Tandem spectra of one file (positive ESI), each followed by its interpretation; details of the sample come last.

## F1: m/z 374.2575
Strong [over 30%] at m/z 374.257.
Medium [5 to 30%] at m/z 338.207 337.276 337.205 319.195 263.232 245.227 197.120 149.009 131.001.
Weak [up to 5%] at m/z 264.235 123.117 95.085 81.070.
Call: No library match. No confident formula. By mass alone: 123.117 C9H15+, 95.085 C7H11+, 81.070 C6H9+. RT 534 s.

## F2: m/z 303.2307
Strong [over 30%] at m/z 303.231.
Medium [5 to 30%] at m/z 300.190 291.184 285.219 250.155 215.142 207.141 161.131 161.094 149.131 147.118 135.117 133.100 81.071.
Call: Ion formula C20H31O2+; adduct and structure open. RT 534 s.

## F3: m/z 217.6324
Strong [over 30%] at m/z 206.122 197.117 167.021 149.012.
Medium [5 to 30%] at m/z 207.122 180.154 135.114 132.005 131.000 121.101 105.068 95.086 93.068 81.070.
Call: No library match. No confident formula. RT 534 s.

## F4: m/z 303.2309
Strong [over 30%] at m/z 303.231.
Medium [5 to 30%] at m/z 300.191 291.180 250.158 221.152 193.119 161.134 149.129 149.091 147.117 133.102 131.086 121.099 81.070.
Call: Ion formula C20H31O2+; adduct and structure open. RT 535 s.

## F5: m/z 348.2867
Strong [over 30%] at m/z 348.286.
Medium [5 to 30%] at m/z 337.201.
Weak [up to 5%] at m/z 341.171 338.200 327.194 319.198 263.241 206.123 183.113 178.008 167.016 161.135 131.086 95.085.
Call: Ion formula probably C20H39NNaO2+. Another ion of the same compound would help confirm this. RT 535 s.

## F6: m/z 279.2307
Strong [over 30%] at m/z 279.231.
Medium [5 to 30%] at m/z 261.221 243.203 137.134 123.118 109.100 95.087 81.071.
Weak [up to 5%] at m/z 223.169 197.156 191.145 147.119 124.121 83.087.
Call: Ion formula C18H31O2+; adduct and structure open. This scan alone may not settle the call. RT 535 s.

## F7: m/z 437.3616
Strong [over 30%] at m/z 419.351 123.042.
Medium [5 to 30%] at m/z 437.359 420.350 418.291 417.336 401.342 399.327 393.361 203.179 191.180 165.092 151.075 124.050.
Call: Likely formula C27H48O4 ([M+H]+, ion C27H49O4+). RT 535 s.
Peak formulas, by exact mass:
437.359 precursor
419.351 C27H47O3+ (loss of H2O)
203.179 C15H23+
151.075 C9H11O2+
123.042 C7H7O2+

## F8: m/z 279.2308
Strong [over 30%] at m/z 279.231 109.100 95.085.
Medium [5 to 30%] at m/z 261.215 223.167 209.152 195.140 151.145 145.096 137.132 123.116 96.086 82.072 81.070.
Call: Likely the lipid FA 18:3 (C18H30O2, [M+H]+). RT 536 s.
Peak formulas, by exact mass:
279.231 precursor
223.167 C14H23O2+ (loss of C4H8)
209.152 C13H21O2+ (loss of C5H10)
137.132 C10H17+
123.116 C9H15+
109.100 C8H13+
95.085 C7H11+
81.070 C6H9+

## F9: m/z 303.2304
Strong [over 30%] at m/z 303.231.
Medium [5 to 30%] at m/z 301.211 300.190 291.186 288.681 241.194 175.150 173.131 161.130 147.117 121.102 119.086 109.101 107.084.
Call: Ion formula C20H31O2+; adduct and structure open. RT 536 s.

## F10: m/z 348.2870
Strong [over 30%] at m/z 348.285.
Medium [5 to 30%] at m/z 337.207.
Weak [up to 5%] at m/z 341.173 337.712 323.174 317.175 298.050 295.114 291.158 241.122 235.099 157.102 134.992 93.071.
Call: Ion formula probably C20H39NNaO2+. Another ion of the same compound would help confirm this. RT 536 s.

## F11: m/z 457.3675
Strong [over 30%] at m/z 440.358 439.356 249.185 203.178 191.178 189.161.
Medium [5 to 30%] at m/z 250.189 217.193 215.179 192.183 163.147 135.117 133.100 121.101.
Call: [M+H]+ of C30H48O3; a weak lead is Oleanolic acid, CC1(C)CCC2(C(=O)O)CCC3(C)C(=CCC4C5(C)CCC(O)C(C)(C)C5CCC43C)C2C1 or something close to it. Class: Prenol lipids. RT 536 s.
Peak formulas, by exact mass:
439.356 C30H47O2+ (loss of H2O)
217.193 C16H25+
215.179 C16H23+
203.178 C15H23+
191.178 C14H23+
163.147 C12H19+
135.117 C10H15+
133.100 C10H13+
121.101 C9H13+
Structure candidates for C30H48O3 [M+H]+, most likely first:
Oleanolic acid, CC1(C)CCC2(C(=O)O)CCC3(C)C(=CCC4C5(C)CCC(O)C(C)(C)C5CCC43C)C2C1, p=20%
Ursolic acid, CC1CCC2(C(=O)O)CCC3(C)C(=CCC4C5(C)CCC(O)C(C)(C)C5CCC43C)C2C1C, p=12%
Katonic acid, CC1(C(=O)O)CCC2(C)CCC3(C)C(=CCC4C5(C)CCC(O)C(C)(C)C5CCC43C)C2C1, p=7%
Ursolic acid (Malol), CC1CC(C(=O)O)C2CCC3(C)C(=CCC4C5(C)CCC(O)C(C)(C)C5CCC43C)C2C1C, p=5%
Oleanolic Acid (Caryophyllin), CC1(C)CC(C(=O)O)C2CCC3(C)C(=CCC4C5(C)CCC(O)C(C)(C)C5CCC43C)C2C1, p=5%
not listed, p=51%

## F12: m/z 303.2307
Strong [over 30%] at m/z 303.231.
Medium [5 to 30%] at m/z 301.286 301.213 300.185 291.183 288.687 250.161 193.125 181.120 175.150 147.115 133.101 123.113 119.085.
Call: Ion formula C20H31O2+; adduct and structure open. RT 537 s.

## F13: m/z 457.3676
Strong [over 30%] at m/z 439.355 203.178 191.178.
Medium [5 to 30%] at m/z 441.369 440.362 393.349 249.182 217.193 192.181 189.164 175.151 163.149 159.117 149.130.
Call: [M+H]+ of C30H48O3; a weak lead is Oleanolic acid, CC1(C)CCC2(C(=O)O)CCC3(C)C(=CCC4C5(C)CCC(O)C(C)(C)C5CCC43C)C2C1 or something close to it. Class: Prenol lipids. RT 537 s.
Peak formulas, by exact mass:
440.362 C30H48O2+•
439.355 C30H47O2+ (loss of H2O)
393.349 C29H45+ (loss of CH2O2 + H2O)
249.182 C16H25O2+
217.193 C16H25+
203.178 C15H23+
191.178 C14H23+
159.117 C12H15+
Structure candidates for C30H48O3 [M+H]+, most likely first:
Oleanolic acid, CC1(C)CCC2(C(=O)O)CCC3(C)C(=CCC4C5(C)CCC(O)C(C)(C)C5CCC43C)C2C1, p=20%
Ursolic acid, CC1CCC2(C(=O)O)CCC3(C)C(=CCC4C5(C)CCC(O)C(C)(C)C5CCC43C)C2C1C, p=12%
Katonic acid, CC1(C(=O)O)CCC2(C)CCC3(C)C(=CCC4C5(C)CCC(O)C(C)(C)C5CCC43C)C2C1, p=7%
Ursolic acid (Malol), CC1CC(C(=O)O)C2CCC3(C)C(=CCC4C5(C)CCC(O)C(C)(C)C5CCC43C)C2C1C, p=5%
Oleanolic Acid (Caryophyllin), CC1(C)CC(C(=O)O)C2CCC3(C)C(=CCC4C5(C)CCC(O)C(C)(C)C5CCC43C)C2C1, p=5%
not listed, p=51%

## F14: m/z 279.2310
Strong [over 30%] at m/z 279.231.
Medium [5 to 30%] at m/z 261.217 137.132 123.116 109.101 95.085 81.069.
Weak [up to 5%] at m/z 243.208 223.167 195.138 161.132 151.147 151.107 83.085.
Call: Likely the lipid FA 18:3 (C18H30O2, [M+H]+). RT 538 s.
Peak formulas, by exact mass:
279.231 precursor
243.208 C18H27+ (loss of 2 H2O)
223.167 C14H23O2+ (loss of C4H8)
195.138 C12H19O2+ (loss of C6H12)
161.132 C12H17+
151.147 C11H19+
137.132 C10H17+
123.116 C9H15+
109.101 C8H13+
95.085 C7H11+
83.085 C6H11+
81.069 C6H9+

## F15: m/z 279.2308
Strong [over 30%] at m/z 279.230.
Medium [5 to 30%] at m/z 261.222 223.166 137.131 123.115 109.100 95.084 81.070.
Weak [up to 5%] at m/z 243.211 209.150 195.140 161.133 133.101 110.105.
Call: Likely the lipid FA 18:3 (C18H30O2, [M+H]+). RT 539 s.
Peak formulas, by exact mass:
279.230 precursor
243.211 C18H27+ (loss of 2 H2O)
137.131 C10H17+
133.101 C10H13+
123.115 C9H15+
109.100 C8H13+
95.084 C7H11+
81.070 C6H9+

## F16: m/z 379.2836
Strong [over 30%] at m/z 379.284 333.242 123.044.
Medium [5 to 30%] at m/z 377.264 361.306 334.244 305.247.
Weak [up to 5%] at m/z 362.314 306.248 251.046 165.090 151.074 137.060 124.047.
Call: Likely formula C23H38O4 ([M+H]+, ion C23H39O4+). RT 539 s.
Peak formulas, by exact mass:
379.284 precursor
333.242 C21H33O3+ (loss of C2H6O)
305.247 C20H33O2+ (loss of C3H6O2)
151.074 C9H11O2+
123.044 C7H7O2+

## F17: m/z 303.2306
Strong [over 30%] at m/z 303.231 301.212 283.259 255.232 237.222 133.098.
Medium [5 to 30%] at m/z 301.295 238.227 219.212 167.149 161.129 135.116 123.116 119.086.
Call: Ion formula C20H31O2+; adduct and structure open. This scan alone may not settle the call. RT 539 s.

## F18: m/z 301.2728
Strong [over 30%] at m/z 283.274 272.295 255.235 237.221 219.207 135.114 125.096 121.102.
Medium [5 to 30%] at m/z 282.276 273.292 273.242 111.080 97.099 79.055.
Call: Ion formula probably C18H37O3+. RT 540 s.

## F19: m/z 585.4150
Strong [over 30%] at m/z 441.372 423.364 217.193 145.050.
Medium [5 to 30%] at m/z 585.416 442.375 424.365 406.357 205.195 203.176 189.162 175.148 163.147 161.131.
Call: Ion formula probably C36H57O6+. RT 542 s.
Peak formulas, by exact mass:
585.416 precursor
441.372 C30H49O2+
406.357 C30H46+•
217.193 C16H25+
205.195 C15H25+
189.162 C14H21+
175.148 C13H19+
163.147 C12H19+
161.131 C12H17+

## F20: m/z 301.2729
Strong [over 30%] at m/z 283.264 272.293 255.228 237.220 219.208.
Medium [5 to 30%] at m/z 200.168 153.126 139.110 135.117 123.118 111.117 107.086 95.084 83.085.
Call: Ion formula C18H37O3+; adduct and structure open. This scan alone may not settle the call. RT 542 s.

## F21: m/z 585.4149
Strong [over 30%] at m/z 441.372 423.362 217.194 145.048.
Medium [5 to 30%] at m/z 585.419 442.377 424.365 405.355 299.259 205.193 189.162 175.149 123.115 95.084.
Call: Ion formula probably C36H57O6+. RT 544 s.
Peak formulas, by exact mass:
441.372 C30H49O2+
423.362 C30H47O+
405.355 C23H49O5+
217.194 C16H25+
205.193 C15H25+
189.162 C14H21+
145.048 C6H9O4+
123.115 C9H15+
95.084 C7H11+

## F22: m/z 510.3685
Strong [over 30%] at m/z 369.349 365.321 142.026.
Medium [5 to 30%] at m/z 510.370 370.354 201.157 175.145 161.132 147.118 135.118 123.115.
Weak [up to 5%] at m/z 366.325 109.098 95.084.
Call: Likely CC(C)CCCC(C)C1CCC2C3CC=C4CC(OP(=O)(O)OCCN)CCC4(C)C3CCC12C or a close isomer (C29H52NO4P, [M+H]+). Class: Steroids and steroid derivatives. RT 545 s.
Peak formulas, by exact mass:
510.370 precursor
369.349 C27H45+
161.132 C12H17+
142.026 C2H9NO4P+
123.115 C9H15+
95.084 C7H11+
Structure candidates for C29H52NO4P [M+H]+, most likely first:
CC(C)CCCC(C)C1CCC2C3CC=C4CC(OP(=O)(O)OCCN)CCC4(C)C3CCC12C, p=34%
not listed, p=66%

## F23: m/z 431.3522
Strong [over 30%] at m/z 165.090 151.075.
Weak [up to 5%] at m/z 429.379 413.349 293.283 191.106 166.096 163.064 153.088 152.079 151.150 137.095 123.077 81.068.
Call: Ion formula probably C28H47O3+. This scan alone may not settle the call. RT 545 s.
Peak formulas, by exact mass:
165.090 C10H13O2+
151.075 C9H11O2+

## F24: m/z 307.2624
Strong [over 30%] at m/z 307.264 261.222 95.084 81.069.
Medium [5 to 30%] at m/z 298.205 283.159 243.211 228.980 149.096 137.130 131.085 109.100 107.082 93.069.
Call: Likely the lipid FA 18:3 ethyl ester (C20H34O2, [M+H]+). RT 545 s.

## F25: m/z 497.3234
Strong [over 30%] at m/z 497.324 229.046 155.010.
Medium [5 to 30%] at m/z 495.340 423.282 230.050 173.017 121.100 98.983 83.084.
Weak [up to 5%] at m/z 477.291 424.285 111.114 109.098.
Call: Likely the lipid LPG O-18:1 (C24H49O8P, [M+H]+). RT 546 s.
Peak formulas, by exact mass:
497.324 precursor
423.282 C21H44O6P+ (loss of C3H6O2)
229.046 C6H14O7P+
155.010 C3H8O5P+
121.100 C9H13+
98.983 H4O4P+

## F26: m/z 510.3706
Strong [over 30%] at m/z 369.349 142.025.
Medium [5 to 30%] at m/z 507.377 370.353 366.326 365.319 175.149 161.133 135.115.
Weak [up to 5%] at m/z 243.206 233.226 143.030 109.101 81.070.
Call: Likely CC(C)CCCC(C)C1CCC2C3CC=C4CC(OP(=O)(O)OCCN)CCC4(C)C3CCC12C or a close isomer (C29H52NO4P, [M+H]+). Class: Steroids and steroid derivatives. RT 546 s.
Peak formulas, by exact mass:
369.349 C27H45+
365.319 C27H41+
142.025 C2H9NO4P+
135.115 C10H15+
109.101 C8H13+
81.070 C6H9+
Structure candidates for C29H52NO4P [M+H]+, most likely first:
CC(C)CCCC(C)C1CCC2C3CC=C4CC(OP(=O)(O)OCCN)CCC4(C)C3CCC12C, p=34%
not listed, p=66%

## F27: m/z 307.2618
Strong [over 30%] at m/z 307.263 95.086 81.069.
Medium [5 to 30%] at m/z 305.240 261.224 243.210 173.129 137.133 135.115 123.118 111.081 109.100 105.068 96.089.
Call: Tentatively the lipid FA 18:3 ethyl ester (C20H34O2, [M+H]+). RT 547 s.

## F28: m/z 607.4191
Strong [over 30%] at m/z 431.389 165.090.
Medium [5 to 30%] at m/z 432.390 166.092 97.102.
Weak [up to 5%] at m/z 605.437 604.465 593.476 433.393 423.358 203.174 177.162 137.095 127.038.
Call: Likely formula C35H58O8 ([M+H]+, ion C35H59O8+). Class: Prenol lipids. RT 547 s.
Peak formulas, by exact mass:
431.389 C29H51O2+
165.090 C10H13O2+
Structure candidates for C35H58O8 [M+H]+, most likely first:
Cc1c(C)c2c(c(C)c1OC1OC(C(=O)O)C(O)C(O)C1O)CCC(C)(CCCC(C)CCCC(C)CCCC(C)C)O2 (in silico), p=20%
not listed, p=80%

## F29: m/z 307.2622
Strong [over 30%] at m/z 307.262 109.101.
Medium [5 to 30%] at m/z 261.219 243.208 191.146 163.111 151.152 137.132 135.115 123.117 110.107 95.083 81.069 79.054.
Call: Ion formula C20H35O2+; adduct and structure open. RT 548 s.

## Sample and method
Sample origin: Mus musculus
Instrument: Bruker impact HD (Q-TOF)
Preparation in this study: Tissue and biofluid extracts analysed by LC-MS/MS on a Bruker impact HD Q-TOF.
Sample metadata: time: embryonic day 17.5; treatment: poly(I:C) (maternal immune stimulation); material: feces
Dataset: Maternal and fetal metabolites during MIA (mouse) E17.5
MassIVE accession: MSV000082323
